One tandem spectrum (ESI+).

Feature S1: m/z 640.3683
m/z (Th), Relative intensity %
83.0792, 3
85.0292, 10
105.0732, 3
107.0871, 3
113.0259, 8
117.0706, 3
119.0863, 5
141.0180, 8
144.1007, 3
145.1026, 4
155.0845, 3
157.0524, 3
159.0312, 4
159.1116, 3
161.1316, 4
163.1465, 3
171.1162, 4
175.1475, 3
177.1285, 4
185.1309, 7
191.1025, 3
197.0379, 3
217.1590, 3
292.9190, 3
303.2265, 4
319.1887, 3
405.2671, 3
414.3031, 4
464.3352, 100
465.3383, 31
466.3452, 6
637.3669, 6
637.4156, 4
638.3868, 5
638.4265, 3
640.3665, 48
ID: Neutral losses: C6H8O6 to 464.3352. By mass alone: 85.0292 C4H5O2+. Eluted at 4.8 min.

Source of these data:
Organism: Homo sapiens
MS platform: maXis
Material: plasma
Dataset: S aureus infection biomarkers
